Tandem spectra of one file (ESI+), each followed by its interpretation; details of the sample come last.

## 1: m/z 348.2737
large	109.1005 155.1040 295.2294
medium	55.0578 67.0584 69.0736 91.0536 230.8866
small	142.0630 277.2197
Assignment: C18H38NO5+; most likely C18H34O5 as [M+NH4]+. No structure assigned. Much of the strong signal is not assigned to this ion. Retention time: 22.2 min.

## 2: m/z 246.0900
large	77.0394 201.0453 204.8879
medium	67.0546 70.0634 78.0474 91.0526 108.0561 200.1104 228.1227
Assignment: Fragments with one fitting formula: 77.0394 C6H5+, 67.0546 C5H7+. Retention time: 22.3 min.

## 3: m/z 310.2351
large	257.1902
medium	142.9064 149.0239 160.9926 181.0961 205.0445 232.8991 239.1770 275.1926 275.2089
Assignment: Tentative formulas, best first: C18H32NO3+, score 0.09. Retention time: 22.3 min.

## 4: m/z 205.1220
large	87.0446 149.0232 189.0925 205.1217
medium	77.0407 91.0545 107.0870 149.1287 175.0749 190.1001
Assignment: C13H17O2+; most likely C13H16O2 as [M+H]+. No structure assigned. Retention time: 22.3 min.
Peak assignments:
205.1217 C13H17O2+ precursor
190.1001 C12H14O2+•
189.0925 C12H13O2+ loss of CH4
175.0749 C11H11O2+ loss of C2H6
91.0545 C7H7+
87.0446 C4H7O2+
Possible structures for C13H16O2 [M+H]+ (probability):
Benzyl 2,3-dimethyl-2-butenoate, CC(C)=C(C)C(=O)OCc1ccccc1: 10%
3-Hexenyl benzoate, CCC=CCCOC(=O)c1ccccc1: 9%
3-phenylpropyl (E)-but-2-enoate, CC=CC(=O)OCCCc1ccccc1: 4%
none of these: 77%

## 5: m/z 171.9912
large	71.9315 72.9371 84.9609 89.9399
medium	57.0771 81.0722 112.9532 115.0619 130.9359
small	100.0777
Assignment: Likely inorganic or metal-containing ion. Retention time: 22.4 min.

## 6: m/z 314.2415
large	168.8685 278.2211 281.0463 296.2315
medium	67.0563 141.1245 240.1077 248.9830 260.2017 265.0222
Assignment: Precursor loses H2O to 296.2315, 2 H2O to 278.2211. Retention time: 22.4 min.

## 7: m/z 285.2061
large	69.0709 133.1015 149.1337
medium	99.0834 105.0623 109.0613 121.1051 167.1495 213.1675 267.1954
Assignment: C16H29O4+; most likely C16H28O4 as [M+H]+. No structure assigned. Retention time: 22.5 min.
Peak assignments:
267.1954 C16H27O3+ loss of H2O
149.1337 C11H17+
133.1015 C10H13+
69.0709 C5H9+

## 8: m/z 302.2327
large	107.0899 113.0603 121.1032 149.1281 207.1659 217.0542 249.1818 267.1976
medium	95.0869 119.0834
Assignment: Tentative composition C16H32NO4+. Much of the strong signal is not assigned to this ion. Retention time: 22.5 min.

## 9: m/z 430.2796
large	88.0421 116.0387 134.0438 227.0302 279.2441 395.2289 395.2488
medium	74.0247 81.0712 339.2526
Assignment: Tentative composition C22H40NO7+. Retention time: 22.5 min.

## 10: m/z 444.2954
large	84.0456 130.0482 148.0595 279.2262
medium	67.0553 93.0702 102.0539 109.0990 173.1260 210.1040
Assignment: Fragments with one fitting formula: 93.0702 C7H9+, 84.0456 C4H6NO+, 67.0553 C5H7+. Commonly read as 84.0456 (glutamate or glutamine fragment), though other structures fit. Retention time: 22.5 min.

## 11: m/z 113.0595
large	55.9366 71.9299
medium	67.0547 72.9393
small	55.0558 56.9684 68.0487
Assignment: Precursor loses CH2O2 to 67.0547. Fragments with one fitting formula: 67.0547 C5H7+. Retention time: 22.6 min.

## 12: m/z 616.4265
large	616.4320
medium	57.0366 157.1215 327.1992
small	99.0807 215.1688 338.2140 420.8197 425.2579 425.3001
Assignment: Not annotated. Retention time: 22.6 min.

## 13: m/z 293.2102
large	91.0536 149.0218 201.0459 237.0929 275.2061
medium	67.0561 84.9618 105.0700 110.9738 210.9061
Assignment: Tentative composition C18H29O3+. This spectrum alone may not be enough to confirm it. Retention time: 22.7 min.

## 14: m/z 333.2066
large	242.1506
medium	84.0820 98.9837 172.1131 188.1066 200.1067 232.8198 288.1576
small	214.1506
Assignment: Fragments with one fitting formula: 172.1131 C12H14N+, 84.0820 C5H10N+. Retention time: 22.7 min.

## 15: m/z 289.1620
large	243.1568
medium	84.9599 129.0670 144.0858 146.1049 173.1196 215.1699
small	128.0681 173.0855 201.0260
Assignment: The ion is C17H22NO3+. What was isolated is the M+1 isotope of that ion. Retention time: 22.7 min.

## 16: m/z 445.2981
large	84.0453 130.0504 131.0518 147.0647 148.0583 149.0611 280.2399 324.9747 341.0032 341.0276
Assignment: The ion is C23H42NO7+. What was isolated is the M+1 isotope of that ion. Retention time: 22.7 min.

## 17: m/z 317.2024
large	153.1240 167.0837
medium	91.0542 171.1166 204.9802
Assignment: Fragments with one fitting formula: 171.1166 C13H15+, 91.0542 C7H7+. Retention time: 22.8 min.

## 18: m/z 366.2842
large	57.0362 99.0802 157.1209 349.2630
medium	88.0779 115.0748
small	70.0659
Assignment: Tentative composition C18H40NO6+. Another ion of the same compound would help confirm this. Retention time: 22.8 min.

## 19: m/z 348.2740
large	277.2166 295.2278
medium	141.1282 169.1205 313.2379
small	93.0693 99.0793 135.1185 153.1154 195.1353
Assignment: Tentative composition C18H38NO5+. Retention time: 22.8 min.
Peak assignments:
313.2379 C18H33O4+ loss of H2O + NH3
295.2278 C18H31O3+ loss of 2 H2O + NH3
277.2166 C18H29O2+ loss of H9NO3
141.1282 C9H17O+
93.0693 C7H9+

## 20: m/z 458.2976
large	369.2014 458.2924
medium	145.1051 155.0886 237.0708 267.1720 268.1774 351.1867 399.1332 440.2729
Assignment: Unknown. Retention time: 22.9 min.

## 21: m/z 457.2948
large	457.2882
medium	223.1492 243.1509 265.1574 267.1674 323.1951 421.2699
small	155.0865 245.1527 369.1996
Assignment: Fragments with one fitting formula: 155.0865 C12H11+. Retention time: 22.9 min.

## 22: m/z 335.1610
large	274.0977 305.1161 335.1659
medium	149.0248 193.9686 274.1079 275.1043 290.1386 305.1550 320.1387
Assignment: No annotation. Retention time: 22.9 min.

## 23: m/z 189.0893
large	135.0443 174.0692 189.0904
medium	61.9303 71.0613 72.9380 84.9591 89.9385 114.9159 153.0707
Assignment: Fragments with one fitting formula: 71.0613 C3H7N2+. Retention time: 22.9 min.

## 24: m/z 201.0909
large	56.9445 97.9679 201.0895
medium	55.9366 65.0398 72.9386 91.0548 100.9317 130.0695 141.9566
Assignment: Fragments with one fitting formula: 91.0548 C7H7+, 65.0398 C5H5+. Commonly read as 91.0548 (benzyl or tropylium), though other structures fit. Retention time: 23.0 min.

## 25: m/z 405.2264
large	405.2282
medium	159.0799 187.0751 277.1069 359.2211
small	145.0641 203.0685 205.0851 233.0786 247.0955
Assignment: C23H33O6+; most likely C23H32O6 as [M+H]+. No structure assigned. Retention time: 23.1 min.
Peak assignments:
405.2282 C23H33O6+ precursor
359.2211 C22H31O4+ loss of CH2O2
277.1069 C15H17O5+
247.0955 C14H15O4+
205.0851 C12H13O3+
187.0751 C12H11O2+
159.0799 C11H11O+
145.0641 C10H9O+
Possible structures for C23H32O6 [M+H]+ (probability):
CCCCCCCC(O)C1C(=O)OC2(C)C(=O)C=C3C=C(CC(C)O)OC=C3C12 (in silico): 7%
CCCCCCCC(O)C1C(=O)OC2(C)C(=O)C3=C(C=C(C4OC4C)OC3)CC12 (in silico): 3%
none of these: 90%

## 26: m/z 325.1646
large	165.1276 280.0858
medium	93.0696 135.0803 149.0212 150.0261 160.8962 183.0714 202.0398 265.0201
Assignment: Fragments with one fitting formula: 93.0696 C7H9+. Retention time: 23.2 min.

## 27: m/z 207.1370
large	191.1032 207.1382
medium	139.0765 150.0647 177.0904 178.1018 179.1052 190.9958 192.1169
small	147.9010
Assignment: Tentative composition C13H19O2+. Retention time: 23.3 min.

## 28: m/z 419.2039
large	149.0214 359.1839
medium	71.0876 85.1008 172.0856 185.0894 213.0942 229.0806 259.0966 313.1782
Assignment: Tentative composition C21H32NaO7+. Retention time: 23.3 min.
Peak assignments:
359.1839 C19H28NaO5+ loss of C2H4O2
172.0856 C10H13NaO+•
149.0214 C6H6NaO3+
85.1008 C6H13+

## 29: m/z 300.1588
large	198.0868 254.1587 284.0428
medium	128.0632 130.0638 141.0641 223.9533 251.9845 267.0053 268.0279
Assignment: Tentative composition C18H22NO3+. Much of the strong signal is not assigned to this ion. Retention time: 23.3 min.

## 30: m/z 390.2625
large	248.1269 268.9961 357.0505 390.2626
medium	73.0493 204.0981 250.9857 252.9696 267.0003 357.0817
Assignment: Tentative composition C23H36NO4+. Much of the strong signal is not assigned to this ion. Retention time: 23.4 min.

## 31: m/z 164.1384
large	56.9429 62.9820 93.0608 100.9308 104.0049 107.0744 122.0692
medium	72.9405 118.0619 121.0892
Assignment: Unknown. Retention time: 23.4 min.

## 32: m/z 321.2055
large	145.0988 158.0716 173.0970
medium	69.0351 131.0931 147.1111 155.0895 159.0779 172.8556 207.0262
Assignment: C19H29O4+; most likely C19H28O4 as [M+H]+. No structure assigned. Retention time: 23.5 min.

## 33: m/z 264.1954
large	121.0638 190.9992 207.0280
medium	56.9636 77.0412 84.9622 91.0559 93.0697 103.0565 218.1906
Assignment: C16H26NO2+; most likely C16H25NO2 as [M+H]+. No structure assigned. Much of the strong signal is not assigned to this ion. Retention time: 23.5 min.

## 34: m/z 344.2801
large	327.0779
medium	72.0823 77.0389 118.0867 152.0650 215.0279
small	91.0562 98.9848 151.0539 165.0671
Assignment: Fragments with one fitting formula: 118.0867 C5H12NO2+, 77.0389 C6H5+. Retention time: 23.5 min.

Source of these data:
Source given for the study: vinegar
Instrument: Agilent 5977B,  TripleTOF5600
Material: commercial vinegar
Project: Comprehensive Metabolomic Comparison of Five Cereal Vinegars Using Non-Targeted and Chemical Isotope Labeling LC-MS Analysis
